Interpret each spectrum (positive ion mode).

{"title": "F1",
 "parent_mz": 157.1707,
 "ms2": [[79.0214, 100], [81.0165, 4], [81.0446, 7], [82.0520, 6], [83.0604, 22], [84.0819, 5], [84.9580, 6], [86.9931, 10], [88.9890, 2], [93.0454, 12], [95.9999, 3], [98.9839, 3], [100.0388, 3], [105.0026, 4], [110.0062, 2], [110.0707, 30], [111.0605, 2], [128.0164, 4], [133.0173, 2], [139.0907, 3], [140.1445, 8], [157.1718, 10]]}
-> Ion formula probably C9H21N2+. This scan alone may not settle the call. Much of the strong signal is not assigned to this ion. Retention time: 0.3 min.

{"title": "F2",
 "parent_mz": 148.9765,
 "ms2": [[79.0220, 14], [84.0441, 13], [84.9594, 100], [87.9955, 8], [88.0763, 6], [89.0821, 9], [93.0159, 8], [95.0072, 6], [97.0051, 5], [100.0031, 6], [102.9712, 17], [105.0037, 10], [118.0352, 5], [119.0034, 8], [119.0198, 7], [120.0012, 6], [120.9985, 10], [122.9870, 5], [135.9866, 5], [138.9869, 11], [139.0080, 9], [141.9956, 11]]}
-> Neutral losses: CH2O2 to 102.9712, CH2O2 + H2O to 84.9594. By mass alone: 100.0031 C3H2NO3+. No confident formula. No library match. Retention time: 0.3 min.

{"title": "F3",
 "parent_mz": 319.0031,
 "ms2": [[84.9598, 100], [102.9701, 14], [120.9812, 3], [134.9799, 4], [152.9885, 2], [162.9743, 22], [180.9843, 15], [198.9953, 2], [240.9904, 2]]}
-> Likely inorganic or metal-containing ion. Confidence 0.80. Retention time: 0.3 min.

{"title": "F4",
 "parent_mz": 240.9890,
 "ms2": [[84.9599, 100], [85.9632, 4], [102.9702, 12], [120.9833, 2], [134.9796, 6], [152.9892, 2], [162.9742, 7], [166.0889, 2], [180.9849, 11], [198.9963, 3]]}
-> Likely inorganic or metal-containing ion. This scan alone may not settle the call. Confidence 0.71. Retention time: 0.3 min.

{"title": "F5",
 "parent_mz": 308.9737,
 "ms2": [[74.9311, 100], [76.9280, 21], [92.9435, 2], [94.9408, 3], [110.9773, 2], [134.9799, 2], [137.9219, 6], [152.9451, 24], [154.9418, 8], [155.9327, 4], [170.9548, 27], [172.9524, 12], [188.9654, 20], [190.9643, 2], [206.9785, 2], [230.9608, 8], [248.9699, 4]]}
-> Likely inorganic or metal-containing ion. Confidence 0.80. Retention time: 0.4 min.

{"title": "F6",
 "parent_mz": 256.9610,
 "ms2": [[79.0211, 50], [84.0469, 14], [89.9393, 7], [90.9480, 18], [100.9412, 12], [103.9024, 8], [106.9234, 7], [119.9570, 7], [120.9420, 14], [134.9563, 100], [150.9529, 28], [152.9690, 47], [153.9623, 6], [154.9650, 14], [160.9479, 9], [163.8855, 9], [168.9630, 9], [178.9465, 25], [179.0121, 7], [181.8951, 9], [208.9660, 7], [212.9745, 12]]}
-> Likely inorganic or metal-containing ion. This scan alone may not settle the call. Confidence 0.78. Retention time: 0.5 min.

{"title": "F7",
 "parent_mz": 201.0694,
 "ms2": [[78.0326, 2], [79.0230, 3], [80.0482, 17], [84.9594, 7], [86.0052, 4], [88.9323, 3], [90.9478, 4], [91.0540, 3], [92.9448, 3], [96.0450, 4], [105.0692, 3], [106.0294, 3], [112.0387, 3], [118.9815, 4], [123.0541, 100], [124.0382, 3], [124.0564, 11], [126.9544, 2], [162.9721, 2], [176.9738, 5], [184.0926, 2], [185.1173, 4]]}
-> Ranked ion formulas (unconfirmed): C8H13N2O2S+ 0.33. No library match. Retention time: 0.7 min.

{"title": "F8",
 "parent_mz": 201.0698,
 "ms2": [[78.0330, 7, "C5H4N+"], [80.0486, 49, "C5H6N+"], [81.0555, 9], [81.0687, 7, "C6H9+"], [86.0988, 5], [91.0541, 5, "C7H7+"], [102.9681, 6], [105.0734, 5, "C5H13S+ loss of C3N2O2"], [109.0285, 6, "C6H5O2+ loss of C2H8N2S"], [113.0137, 5], [117.9350, 13], [123.0099, 7], [123.0554, 100, "C6H7N2O+ loss of C2H6OS"], [124.0596, 22], [128.0612, 5], [128.9850, 7], [132.9589, 6], [136.9598, 6], [167.0774, 8], [175.9235, 7], [184.1010, 7], [194.9908, 5]]}
-> Ion formula probably C8H13N2O2S+. Confidence 0.69. Retention time: 1.1 min.
Candidates for C8H9NO2S [M+NH4]+, with the chance of each: 0.10 oxisuran, C[S+]([O-])CC(=O)c1ccccn1 | 0.90 none of these

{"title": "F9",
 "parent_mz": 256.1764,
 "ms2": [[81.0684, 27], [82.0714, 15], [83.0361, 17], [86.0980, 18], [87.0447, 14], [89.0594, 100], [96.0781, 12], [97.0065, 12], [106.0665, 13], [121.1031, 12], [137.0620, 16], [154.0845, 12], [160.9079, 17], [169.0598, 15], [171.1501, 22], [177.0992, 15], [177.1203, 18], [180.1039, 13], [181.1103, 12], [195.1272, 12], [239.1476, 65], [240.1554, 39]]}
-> By mass alone: 121.1031 C9H13+, 86.0980 C5H12N+. No confident formula. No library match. Retention time: 2.4 min.

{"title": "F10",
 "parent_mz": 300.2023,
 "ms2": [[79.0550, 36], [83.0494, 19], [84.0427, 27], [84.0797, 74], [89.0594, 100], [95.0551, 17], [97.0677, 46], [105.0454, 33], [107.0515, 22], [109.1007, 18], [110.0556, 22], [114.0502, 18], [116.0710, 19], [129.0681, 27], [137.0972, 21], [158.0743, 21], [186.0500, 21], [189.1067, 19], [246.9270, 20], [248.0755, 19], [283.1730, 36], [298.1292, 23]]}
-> By mass alone: 116.0710 C5H10NO2+, 89.0594 C4H9O2+, 84.0797 C5H10N+, 79.0550 C6H7+. No confident formula. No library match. Retention time: 2.4 min.

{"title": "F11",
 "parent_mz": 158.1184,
 "ms2": [[79.0178, 4], [79.0540, 16, "C6H7+ loss of C2H9NO2"], [81.0704, 20, "C6H9+ loss of C2H7NO2"], [82.0712, 4], [86.0640, 5], [87.0989, 3], [93.0727, 6], [94.9429, 4], [95.0513, 4], [95.0849, 100, "C7H11+ loss of CH5NO2"], [96.0876, 14], [97.0652, 14, "C6H9O+ loss of C2H7NO"], [99.0458, 4], [105.0414, 7], [112.1134, 5, "C7H14N+ loss of CH2O2"], [120.0814, 3], [123.0840, 3], [130.0645, 3], [131.9704, 3], [140.0755, 3], [141.0928, 9, "C8H13O2+ loss of NH3"], [143.0756, 6]]}
-> Ion formula C8H16NO2+; adduct and structure open. This scan alone may not settle the call. Confidence 0.97. Retention time: 2.4 min.

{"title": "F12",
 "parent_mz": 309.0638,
 "ms2": [[75.0435, 3], [79.0559, 7, "C6H7+"], [80.0509, 9], [83.0855, 3], [85.0654, 3], [97.0051, 3], [100.0862, 3], [105.0762, 4], [107.0683, 4], [117.0648, 6], [123.0553, 100], [132.0810, 4], [134.0050, 4], [144.0820, 4], [165.0086, 3], [170.1146, 6], [201.0673, 7], [202.9919, 3], [208.1330, 3], [251.0954, 3], [270.1088, 3], [309.0633, 99, "precursor"]]}
-> Ion formula probably C9H20NaO6P2+. Another ion of the same compound would help confirm this. Confidence 0.71. Retention time: 2.5 min.

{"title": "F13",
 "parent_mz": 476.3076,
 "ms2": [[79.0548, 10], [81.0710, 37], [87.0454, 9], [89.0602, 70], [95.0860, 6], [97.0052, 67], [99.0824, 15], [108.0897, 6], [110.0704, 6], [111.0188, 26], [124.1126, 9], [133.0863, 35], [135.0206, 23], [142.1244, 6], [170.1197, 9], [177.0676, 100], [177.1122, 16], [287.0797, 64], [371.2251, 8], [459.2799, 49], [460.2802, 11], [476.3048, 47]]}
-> Ion formula probably C20H46NO11+. Retention time: 2.5 min.

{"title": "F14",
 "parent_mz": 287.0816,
 "ms2": [[78.9958, 10], [79.0546, 17, "C6H7+"], [81.0702, 37, "C6H9+"], [92.0544, 3], [93.0088, 7], [95.0831, 4], [97.0046, 100, "CH6O3P+"], [99.0813, 19, "C6H11O+"], [105.0680, 5], [109.0613, 3], [109.0891, 3], [111.0200, 58, "C2H8O3P+"], [117.9793, 4], [125.0992, 4], [135.0204, 15, "C4H8O3P+"], [167.1066, 3], [170.9728, 9], [171.1528, 3], [177.0676, 54, "C7H14O3P+"], [178.0700, 4], [270.1889, 3], [287.0805, 16, "precursor"]]}
-> Ion C9H21O6P2+, likely [M+H]+ of C9H20O6P2; structure open. Confidence 0.72. Retention time: 2.5 min.
Candidates for C9H20O6P2 [M+H]+, with the chance of each: 0.41 CCC1(COP(C)(=O)OC)COP(C)(=O)OC1 | 0.03 COP1(=O)OC(C)(P(=O)(OC)OC)CC1(C)C | 0.56 none of these

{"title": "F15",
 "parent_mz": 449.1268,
 "ms2": [[78.9942, 6], [79.0540, 17, "C6H7+"], [80.0540, 4], [81.0100, 4], [81.0707, 25, "C6H9+"], [82.0737, 4], [89.0589, 3], [97.0046, 75, "CH6O3P+"], [99.0446, 3], [99.0808, 22, "C6H11O+"], [105.0467, 3], [105.0705, 4], [109.1021, 3], [123.1184, 4, "C9H15+"], [135.0215, 21], [156.9794, 3], [171.1537, 4], [177.0677, 100, "C7H14O3P+"], [178.0719, 6], [273.0659, 14, "C8H19O6P2+"], [447.1754, 3], [449.1256, 13, "precursor"]]}
-> [M+H]+ of C15H31O9P3; best candidate, uncertain: CCC1(COP(C)(=O)OCC2(CC)COP(C)(=O)OC2)COP(C)(=O)OC1. Likely class: Organic phosphonic acids and derivatives. Confidence 0.63. Retention time: 2.5 min.
Candidates for C15H31O9P3 [M+H]+, with the chance of each: 0.63 CCC1(COP(C)(=O)OCC2(CC)COP(C)(=O)OC2)COP(C)(=O)OC1 | 0.37 none of these

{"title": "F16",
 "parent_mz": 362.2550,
 "ms2": [[76.0390, 52, "C2H6NO2+"], [79.0544, 56, "C6H7+"], [81.0706, 100, "C6H9+"], [83.0471, 34], [83.0844, 48, "C6H11+"], [91.0542, 19, "C7H7+"], [93.0696, 47, "C7H9+"], [95.0858, 55, "C7H11+"], [97.0652, 20, "C6H9O+"], [101.0622, 21], [105.0690, 28, "C8H9+"], [107.0861, 45, "C8H11+"], [109.1013, 51, "C8H13+"], [116.0682, 19], [132.0871, 16], [145.0995, 17, "C11H13+"], [159.1191, 20], [169.1244, 15, "C10H17O2+"], [194.1132, 19], [215.1798, 24, "C16H23+"], [233.1892, 25, "C16H25O+"], [251.2027, 14, "C16H27O2+"]]}
-> Ion C18H36NO6+, likely [M+H]+ of C18H35NO6; structure open. This scan alone may not settle the call. Confidence 0.88. Retention time: 2.6 min.
Candidates for C18H35NO6 [M+H]+, with the chance of each: 0.10 O=C(O)CNC(=O)CCCCCCCC(O)C(O)CCCCCCO (in silico) | 0.90 none of these

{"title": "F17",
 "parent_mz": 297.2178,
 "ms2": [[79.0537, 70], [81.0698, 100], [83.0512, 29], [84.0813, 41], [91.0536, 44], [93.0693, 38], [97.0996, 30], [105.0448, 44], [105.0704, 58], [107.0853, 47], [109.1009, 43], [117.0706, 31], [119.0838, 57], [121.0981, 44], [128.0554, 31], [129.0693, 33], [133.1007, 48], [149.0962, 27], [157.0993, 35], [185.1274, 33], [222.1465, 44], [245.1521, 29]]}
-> By mass alone: 97.0996 C7H13+, 84.0813 C5H10N+. Ranked ion formulas (unconfirmed): C16H29N2O3+ 0.43. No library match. Retention time: 2.6 min.

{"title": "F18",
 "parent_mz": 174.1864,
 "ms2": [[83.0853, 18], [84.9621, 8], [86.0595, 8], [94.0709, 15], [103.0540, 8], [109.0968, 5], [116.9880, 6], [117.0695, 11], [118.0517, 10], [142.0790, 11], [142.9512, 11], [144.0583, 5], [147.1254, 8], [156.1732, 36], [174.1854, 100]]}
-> No confident formula. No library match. Retention time: 2.7 min.

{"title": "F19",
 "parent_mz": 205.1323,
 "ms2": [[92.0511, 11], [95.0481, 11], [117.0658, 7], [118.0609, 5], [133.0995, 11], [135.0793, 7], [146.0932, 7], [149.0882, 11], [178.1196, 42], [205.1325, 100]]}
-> Ion formula C12H17N2O+; adduct and structure open. This scan alone may not settle the call. Retention time: 2.8 min.

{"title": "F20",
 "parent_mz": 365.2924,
 "ms2": [[79.0531, 33, "C6H7+"], [81.0735, 11], [94.9467, 14], [97.0671, 13], [100.0754, 17, "C5H10NO+"], [109.1042, 24], [111.0795, 14], [115.0083, 14], [123.1200, 21], [125.0969, 13, "C8H13O+"], [131.0866, 15, "C10H11+"], [133.0664, 13, "C9H9O+"], [136.0521, 12], [137.0095, 26], [156.1379, 89, "C9H18NO+"], [173.0062, 10], [177.0054, 12], [183.1480, 100, "C10H19N2O+"], [246.9286, 10], [287.2005, 10], [347.1885, 12], [363.2282, 55]]}
-> Ion formula C20H37N4O2+; adduct and structure open. This scan alone may not settle the call. Confidence 0.91. Retention time: 2.8 min.

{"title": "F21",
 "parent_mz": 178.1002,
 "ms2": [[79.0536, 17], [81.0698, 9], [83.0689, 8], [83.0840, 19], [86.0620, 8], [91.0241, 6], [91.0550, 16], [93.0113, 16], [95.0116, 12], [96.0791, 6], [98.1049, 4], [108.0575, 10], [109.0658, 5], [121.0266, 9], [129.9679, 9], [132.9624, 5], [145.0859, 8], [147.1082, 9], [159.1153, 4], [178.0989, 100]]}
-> By mass alone: 86.0620 C4H8NO+, 83.0840 C6H11+. Ranked ion formulas (unconfirmed): C7H17NO2P+ 0.11. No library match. Retention time: 2.8 min.

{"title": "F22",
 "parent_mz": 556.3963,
 "ms2": [[79.0541, 8, "C6H7+"], [81.0702, 20, "C6H9+"], [83.0846, 11, "C6H11+"], [93.0710, 9, "C7H9+"], [95.0860, 8, "C7H11+"], [97.1030, 11, "C7H13+"], [109.1005, 13, "C8H13+"], [121.1003, 8, "C9H13+"], [126.1318, 9], [140.1078, 26, "C8H14NO+"], [154.1228, 100, "C9H16NO+"], [155.1263, 9], [157.1318, 9], [168.1377, 31, "C10H18NO+"], [171.1501, 34, "C9H19N2O+"], [182.1538, 57, "C11H20NO+"], [185.1615, 10], [196.1724, 14], [199.1810, 18, "C11H23N2O+"], [334.2383, 12, "C20H32NO3+"], [351.2659, 8, "C20H35N2O3+"], [383.2880, 11, "C21H39N2O4+"]]}
-> Ion formula probably C29H54N3O7+. Confidence 0.65. Retention time: 2.9 min.

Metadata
MS platform: maXis
Method: aqueous extract
Run type: blank
Dataset: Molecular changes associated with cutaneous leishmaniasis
